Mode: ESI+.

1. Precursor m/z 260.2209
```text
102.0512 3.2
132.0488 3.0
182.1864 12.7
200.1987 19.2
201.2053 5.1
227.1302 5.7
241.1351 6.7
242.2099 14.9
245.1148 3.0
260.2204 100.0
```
Best ion formula, uncertain: C14H30NO3+. Elutes at 201 s.

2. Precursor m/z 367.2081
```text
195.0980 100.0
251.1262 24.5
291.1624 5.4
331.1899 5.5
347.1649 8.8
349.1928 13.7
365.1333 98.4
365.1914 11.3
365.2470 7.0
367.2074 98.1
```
Best ion formula, uncertain: C18H32NaO6+. Elutes at 202 s.
Peak assignments: 367.2074: precursor; 251.1262: C12H20NaO4+; 195.0980: C9H16NaO3+

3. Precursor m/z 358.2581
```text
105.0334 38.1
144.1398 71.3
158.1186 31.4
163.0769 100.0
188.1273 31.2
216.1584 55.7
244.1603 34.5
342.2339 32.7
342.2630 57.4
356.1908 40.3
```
Low-mass fragments fit 144.1398 C8H18NO+. Ranked ion formulas (unconfirmed): C19H36NO5+ 0.38. Elutes at 208 s.

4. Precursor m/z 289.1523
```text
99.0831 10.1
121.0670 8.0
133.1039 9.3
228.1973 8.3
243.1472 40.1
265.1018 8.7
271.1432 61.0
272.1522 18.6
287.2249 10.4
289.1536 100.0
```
Best ion formula, uncertain: C16H21N2O3+. A better scan would help confirm this. Elutes at 210 s.
Peak assignments: 289.1536: precursor; 271.1432: C16H19N2O2+; 243.1472: C15H19N2O+

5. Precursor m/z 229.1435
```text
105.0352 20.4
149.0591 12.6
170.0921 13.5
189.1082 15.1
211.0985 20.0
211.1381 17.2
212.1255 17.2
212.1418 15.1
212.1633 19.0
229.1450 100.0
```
Best ion formula, uncertain: C12H21O4+. Another ion of the same compound would help confirm this. Elutes at 210 s.

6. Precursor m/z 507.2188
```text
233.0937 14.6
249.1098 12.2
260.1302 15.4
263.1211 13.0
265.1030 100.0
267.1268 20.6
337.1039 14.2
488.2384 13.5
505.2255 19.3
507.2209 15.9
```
Best ion formula, uncertain: C27H31N4O6+. A better scan would help confirm this. Elutes at 212 s.
Peak assignments: 507.2209: precursor; 337.1039: C20H17O5+; 267.1268: C15H15N4O+; 265.1030: C21H13+; 263.1211: C10H19N2O6+; 260.1302: C15H18NO3+

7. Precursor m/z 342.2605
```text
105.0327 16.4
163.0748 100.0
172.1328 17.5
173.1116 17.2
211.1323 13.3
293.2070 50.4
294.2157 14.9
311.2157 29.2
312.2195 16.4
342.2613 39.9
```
Unassigned. Elutes at 218 s.

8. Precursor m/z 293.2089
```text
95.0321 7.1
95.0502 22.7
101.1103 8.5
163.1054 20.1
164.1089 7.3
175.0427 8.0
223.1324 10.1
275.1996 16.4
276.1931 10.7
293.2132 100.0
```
Best ion formula, uncertain: C18H29O3+. A better scan would help confirm this. Elutes at 219 s.

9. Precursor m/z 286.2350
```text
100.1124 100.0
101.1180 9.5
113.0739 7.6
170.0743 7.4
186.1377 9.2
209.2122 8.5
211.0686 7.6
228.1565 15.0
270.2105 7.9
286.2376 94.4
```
Best ion formula, uncertain: C16H32NO3+. A better scan would help confirm this. Elutes at 220 s.
Peak assignments: 286.2376: precursor; 100.1124: C6H14N+

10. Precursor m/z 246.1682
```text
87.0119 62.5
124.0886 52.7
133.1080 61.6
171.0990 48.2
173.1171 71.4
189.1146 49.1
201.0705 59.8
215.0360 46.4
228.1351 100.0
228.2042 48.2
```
Ranked ion formulas (unconfirmed): C12H24NO4+ 0.16. Elutes at 220 s.

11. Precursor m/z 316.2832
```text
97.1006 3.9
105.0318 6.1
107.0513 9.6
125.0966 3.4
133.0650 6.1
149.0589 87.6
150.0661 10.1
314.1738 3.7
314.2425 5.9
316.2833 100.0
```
Best ion formula, uncertain: C18H38NO3+. A better scan would help confirm this. Elutes at 221 s.

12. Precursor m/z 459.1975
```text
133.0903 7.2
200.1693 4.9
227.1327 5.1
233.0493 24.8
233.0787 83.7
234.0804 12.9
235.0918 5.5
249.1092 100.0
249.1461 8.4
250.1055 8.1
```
Unknown. Elutes at 222 s.

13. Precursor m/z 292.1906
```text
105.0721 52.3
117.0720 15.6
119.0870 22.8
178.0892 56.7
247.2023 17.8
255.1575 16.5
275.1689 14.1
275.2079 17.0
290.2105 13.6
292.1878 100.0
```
Best ion formula, uncertain: C17H26NO3+. A better scan would help confirm this. Some main peaks are unassigned, so the spectrum may be mixed. Elutes at 223 s.

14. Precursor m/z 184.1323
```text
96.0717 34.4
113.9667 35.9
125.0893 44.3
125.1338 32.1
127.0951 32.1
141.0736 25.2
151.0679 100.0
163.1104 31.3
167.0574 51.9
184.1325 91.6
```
Best ion formula, uncertain: C10H18NO2+. A better scan would help confirm this. Elutes at 223 s.

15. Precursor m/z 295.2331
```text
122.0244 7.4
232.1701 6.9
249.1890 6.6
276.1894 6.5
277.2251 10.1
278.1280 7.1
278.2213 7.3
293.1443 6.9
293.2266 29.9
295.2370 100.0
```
Precursor loses H2O to 277.2251. Elutes at 224 s.

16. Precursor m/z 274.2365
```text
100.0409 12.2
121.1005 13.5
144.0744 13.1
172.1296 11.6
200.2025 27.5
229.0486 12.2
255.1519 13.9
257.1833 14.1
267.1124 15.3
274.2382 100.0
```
Best ion formula, uncertain: C15H32NO3+. A better scan would help confirm this. Elutes at 228 s.

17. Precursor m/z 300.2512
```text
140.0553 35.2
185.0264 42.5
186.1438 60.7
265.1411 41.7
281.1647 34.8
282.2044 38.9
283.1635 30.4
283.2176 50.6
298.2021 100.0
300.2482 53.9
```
Best ion formula, uncertain: C17H34NO3+. A better scan would help confirm this. Some main peaks are unassigned, so the spectrum may be mixed. Elutes at 229 s.

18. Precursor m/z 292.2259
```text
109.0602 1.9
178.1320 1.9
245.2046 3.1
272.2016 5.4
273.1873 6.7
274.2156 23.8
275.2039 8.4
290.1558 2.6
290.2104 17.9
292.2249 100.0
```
Best ion formula, uncertain: C18H30NO2+. Elutes at 235 s.

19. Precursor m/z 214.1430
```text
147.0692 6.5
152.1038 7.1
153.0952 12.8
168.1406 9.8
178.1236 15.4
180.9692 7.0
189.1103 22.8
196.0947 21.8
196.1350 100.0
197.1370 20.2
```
Precursor loses 2 H2O to 178.1236. Ranked ion formulas (unconfirmed): C11H20NO3+ 0.86. The first would be C11H19NO3 as [M+H]+. Assuming C11H20NO3+: main product ions: 196.1350 C11H18NO2+, 178.1236 C11H16NO+. Elutes at 245 s.

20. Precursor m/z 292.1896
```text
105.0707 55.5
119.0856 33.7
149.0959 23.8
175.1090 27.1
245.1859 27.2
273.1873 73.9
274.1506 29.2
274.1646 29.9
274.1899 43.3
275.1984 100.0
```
Best ion formula, uncertain: C17H26NO3+. A better scan would help confirm this. Some main peaks are unassigned, so the spectrum may be mixed. Elutes at 252 s.

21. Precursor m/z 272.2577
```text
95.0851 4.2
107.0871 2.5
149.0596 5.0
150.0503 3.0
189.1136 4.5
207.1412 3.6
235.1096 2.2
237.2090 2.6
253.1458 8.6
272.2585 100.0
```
Best ion formula, uncertain: C16H34NO2+. Elutes at 253 s.

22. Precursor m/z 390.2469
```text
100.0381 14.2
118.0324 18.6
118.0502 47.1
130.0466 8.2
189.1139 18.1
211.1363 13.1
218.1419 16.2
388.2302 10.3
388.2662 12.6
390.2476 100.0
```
Unknown. Elutes at 262 s.

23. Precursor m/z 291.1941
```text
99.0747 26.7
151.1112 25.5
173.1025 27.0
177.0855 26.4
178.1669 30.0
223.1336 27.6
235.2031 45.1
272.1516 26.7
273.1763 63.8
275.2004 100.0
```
Precursor loses C5H8 to 223.1336. Elutes at 264 s.

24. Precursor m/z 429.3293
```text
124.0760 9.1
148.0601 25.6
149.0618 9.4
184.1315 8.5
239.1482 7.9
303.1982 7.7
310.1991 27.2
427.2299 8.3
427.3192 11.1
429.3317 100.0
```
Best ion formula, uncertain: C23H45N2O5+. A better scan would help confirm this. Elutes at 264 s.

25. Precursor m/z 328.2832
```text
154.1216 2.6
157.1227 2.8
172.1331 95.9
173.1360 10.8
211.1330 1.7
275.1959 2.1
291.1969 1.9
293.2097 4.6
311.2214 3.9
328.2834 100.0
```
Best ion formula, uncertain: C19H38NO3+. A better scan would help confirm this. Elutes at 269 s.
Peak assignments: 328.2834: precursor; 172.1331: C9H18NO2+

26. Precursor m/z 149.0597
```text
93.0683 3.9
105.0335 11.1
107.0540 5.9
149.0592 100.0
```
Ion C9H9O2+, likely [M+H]+ of C9H8O2; structure open. Elutes at 270 s.
Chance of each structure for C9H8O2 [M+H]+: 0.11 5-phenyl-3H-dioxole, C1=C(c2ccccc2)OOC1; 0.89 none of these
Peak assignments: 149.0592: precursor; 105.0335: C7H5O+; 93.0683: C7H9+

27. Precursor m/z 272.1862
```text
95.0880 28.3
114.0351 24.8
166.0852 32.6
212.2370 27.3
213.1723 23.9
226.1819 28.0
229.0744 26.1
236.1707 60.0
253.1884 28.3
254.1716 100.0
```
Best ion formula, uncertain: C14H26NO4+. A better scan would help confirm this. Elutes at 271 s.

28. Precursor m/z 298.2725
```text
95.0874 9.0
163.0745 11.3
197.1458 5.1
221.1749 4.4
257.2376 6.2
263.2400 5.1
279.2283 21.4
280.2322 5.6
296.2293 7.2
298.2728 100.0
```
Best ion formula, uncertain: C18H36NO2+. Elutes at 274 s.

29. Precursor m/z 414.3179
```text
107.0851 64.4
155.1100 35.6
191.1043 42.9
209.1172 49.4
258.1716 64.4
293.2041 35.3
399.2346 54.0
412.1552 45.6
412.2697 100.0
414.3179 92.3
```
No annotation. Elutes at 276 s.

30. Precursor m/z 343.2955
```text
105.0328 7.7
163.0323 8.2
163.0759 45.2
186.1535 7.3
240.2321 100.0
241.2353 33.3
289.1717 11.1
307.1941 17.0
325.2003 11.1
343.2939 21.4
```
Best ion formula, uncertain: C19H39N2O3+. Elutes at 278 s.
Peak assignments: 343.2939: precursor; 240.2321: C15H30NO+; 163.0759: C10H11O2+; 105.0328: C7H5O+

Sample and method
Sample origin: Homo sapiens
Mass spectrometer: maXis
This injection: clinical group: deceased; treatment: decomposition of donor body outdoors; material: skin swab; extract: 80% methanol; method: reverse phase C18, positive ESI, maXis II
Dataset: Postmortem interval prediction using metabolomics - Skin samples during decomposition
